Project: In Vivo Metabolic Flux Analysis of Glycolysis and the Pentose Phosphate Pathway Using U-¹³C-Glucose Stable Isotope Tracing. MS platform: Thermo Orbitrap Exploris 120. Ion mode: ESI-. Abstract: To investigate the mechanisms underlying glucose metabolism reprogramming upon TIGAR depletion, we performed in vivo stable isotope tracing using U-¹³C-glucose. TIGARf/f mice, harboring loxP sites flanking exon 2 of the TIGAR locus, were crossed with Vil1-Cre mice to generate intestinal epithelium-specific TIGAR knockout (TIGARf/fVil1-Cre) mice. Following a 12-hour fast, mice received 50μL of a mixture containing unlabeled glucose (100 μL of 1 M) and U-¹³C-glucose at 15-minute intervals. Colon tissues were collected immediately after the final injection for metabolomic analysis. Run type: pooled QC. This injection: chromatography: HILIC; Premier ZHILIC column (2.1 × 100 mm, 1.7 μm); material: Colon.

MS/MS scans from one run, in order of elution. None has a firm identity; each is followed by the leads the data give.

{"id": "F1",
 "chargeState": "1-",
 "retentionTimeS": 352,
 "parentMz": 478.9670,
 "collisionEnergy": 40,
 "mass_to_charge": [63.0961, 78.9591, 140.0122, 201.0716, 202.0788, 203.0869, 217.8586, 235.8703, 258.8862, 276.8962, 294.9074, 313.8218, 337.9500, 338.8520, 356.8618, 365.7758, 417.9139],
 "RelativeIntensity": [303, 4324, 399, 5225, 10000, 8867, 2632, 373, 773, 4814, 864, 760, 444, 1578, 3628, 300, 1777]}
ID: Likely inorganic or metal-containing ion.

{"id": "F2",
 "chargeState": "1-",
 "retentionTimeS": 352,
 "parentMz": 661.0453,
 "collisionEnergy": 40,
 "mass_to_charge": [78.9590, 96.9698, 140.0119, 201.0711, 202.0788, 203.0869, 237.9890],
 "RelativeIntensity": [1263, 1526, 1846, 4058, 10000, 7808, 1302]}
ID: Ranked ion formulas (unconfirmed): C24H22O20P- 0.34. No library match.

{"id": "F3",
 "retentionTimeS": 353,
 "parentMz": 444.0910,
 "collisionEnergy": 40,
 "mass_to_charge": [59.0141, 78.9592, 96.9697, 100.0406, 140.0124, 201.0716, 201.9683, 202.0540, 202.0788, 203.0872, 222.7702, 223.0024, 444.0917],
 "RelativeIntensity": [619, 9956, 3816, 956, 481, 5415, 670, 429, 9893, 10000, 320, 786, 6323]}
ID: By mass alone: 100.0406 C4H6NO2-, 59.0141 C2H3O2-. Formula: undetermined. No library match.

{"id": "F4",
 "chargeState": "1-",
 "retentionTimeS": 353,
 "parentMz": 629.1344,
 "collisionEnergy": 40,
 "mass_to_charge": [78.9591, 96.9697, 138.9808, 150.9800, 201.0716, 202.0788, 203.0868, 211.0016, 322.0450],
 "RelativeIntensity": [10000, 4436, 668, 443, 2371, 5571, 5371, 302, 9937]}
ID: Best ion formula, uncertain: C20H30N4O17P-. This scan alone may not settle the call.
Annotated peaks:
  322.0450: C9H13N3O8P-
  150.9800: C3H4O5P-
  96.9697: H2O4P-
  78.9591: O3P-
Chance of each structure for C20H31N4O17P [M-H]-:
  CMP-N-glycoloyl-beta-neuraminic acid, Nc1ccn(C2OC(COP(=O)(O)OC3(C(=O)O)CC(O)C(NC(=O)CO)C(C(O)C(O)CO)O3)C(O)C2O)c(=O)n1, p=0.25
  Nc1ccn(C2OC(COP(=O)(O)O)C(OC(=O)C3(O)CC(O)C(NC(=O)CO)C(C(O)C(O)CO)O3)C2O)c(=O)n1, p=0.03
  Nc1ccn(C2OC(COP(=O)(O)OCC(O)C(O)C3OC(O)(C(=O)O)CC(O)C3NC(=O)CO)C(O)C2O)c(=O)n1, p=0.03
  not listed, p=0.69

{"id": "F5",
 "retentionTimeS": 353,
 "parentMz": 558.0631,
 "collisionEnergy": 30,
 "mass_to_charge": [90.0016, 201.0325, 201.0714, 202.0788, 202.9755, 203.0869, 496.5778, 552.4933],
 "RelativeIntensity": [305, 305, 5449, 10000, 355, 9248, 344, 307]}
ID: Best ion formula, uncertain: C15H22N5O14P2-. The spectrum may be mixed.
Chance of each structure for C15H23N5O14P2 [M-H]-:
  Adenosine 5'-diphosphoribose, Nc1ncnc2c1ncn2C1OC(COP(=O)(O)OP(=O)(O)OCC2OC(O)C(O)C2O)C(O)C1O, p=0.29
  1-(5-phospho-ribosyl)-5'-AMP, N=c1c2ncn(C3OC(COP(=O)(O)O)C(O)C3O)c2ncn1C1OC(COP(=O)(O)O)C(O)C1O, p=0.04
  not listed, p=0.67

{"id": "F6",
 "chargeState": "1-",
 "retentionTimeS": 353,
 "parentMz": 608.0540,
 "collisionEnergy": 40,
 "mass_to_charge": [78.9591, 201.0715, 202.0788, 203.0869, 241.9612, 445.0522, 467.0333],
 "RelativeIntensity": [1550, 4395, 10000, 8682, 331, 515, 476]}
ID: Ranked ion formulas (unconfirmed): C16H24N3O18P2- 0.58. The first would be C16H25N3O18P2 as [M-H]-. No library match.

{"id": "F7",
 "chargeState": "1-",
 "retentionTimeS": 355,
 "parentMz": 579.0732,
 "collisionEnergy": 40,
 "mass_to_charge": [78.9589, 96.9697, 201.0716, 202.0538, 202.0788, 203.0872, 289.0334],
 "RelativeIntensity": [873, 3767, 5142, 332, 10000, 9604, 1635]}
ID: Best ion formula, uncertain: C14H29O20P2-. This ion alone may not settle the call. Some main peaks are unassigned, so the spectrum may be mixed.

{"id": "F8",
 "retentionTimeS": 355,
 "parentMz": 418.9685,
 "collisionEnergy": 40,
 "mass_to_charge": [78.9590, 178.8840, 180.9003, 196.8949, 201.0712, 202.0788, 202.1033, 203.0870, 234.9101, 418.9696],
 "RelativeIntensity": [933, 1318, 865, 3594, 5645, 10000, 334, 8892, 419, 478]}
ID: Ranked ion formulas (unconfirmed): C19H13BrClO4- 0.14. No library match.

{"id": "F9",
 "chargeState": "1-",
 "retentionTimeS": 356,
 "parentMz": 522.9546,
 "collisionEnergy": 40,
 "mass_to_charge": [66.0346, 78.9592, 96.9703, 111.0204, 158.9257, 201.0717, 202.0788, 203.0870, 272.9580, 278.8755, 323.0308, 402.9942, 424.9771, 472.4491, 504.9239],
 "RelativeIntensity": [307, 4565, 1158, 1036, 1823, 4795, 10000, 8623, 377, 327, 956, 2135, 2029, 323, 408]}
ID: Precursor loses H3PO4 to 424.9771. By mass alone: 111.0204 C4H3N2O2-. Formula: undetermined. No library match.

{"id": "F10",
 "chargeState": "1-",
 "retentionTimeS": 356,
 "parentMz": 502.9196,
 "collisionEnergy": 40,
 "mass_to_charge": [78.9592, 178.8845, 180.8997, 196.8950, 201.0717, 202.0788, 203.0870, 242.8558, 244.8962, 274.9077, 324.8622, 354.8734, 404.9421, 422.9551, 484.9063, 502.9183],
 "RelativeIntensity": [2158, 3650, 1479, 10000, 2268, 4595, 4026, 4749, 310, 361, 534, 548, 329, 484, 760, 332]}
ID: Likely inorganic or metal-containing ion.

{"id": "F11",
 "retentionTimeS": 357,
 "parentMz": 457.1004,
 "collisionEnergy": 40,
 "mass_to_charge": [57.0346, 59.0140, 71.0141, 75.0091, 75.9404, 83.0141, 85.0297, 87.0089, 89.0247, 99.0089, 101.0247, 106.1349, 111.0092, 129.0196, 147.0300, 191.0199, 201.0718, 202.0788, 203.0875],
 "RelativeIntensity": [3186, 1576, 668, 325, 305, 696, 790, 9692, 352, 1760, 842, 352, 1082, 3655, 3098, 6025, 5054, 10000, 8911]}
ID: Reads as copper adduct ion (CuC16H28NO10-).

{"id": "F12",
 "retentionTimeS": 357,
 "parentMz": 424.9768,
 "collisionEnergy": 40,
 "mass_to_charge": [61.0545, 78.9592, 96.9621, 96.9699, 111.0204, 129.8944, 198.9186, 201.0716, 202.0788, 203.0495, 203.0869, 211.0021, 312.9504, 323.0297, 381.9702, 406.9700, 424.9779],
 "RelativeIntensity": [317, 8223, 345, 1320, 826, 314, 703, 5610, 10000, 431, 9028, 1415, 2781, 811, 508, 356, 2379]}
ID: Composition C9H12N2NaO12P2-; not identified further. This ion alone may not settle the call. Some main peaks are unassigned, so the spectrum may be mixed.

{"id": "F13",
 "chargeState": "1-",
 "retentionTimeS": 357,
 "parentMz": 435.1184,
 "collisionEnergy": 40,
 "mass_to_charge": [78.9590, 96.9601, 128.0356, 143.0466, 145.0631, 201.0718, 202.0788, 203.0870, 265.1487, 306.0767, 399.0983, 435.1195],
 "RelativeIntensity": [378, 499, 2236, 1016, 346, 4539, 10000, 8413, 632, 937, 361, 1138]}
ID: By mass alone: 143.0466 C5H7N2O3-, 128.0356 C5H6NO3-. Formula: undetermined. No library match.

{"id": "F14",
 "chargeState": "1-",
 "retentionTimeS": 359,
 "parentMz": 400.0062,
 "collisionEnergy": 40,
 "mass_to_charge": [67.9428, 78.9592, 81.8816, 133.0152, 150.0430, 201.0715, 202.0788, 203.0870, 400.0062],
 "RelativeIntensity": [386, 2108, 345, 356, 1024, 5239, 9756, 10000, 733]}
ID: Reads as copper adduct ion (CuC12H17O11-).

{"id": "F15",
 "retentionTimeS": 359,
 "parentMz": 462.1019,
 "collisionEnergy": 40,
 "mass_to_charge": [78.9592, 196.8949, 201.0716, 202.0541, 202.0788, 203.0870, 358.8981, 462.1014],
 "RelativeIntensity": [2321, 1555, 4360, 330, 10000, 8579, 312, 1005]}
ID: Best ion formula, uncertain: C14H25NO14P-. This ion alone may not settle the call. The spectrum may be mixed.
Annotated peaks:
  462.1014: C14H25NO14P- (precursor)
  78.9592: O3P-
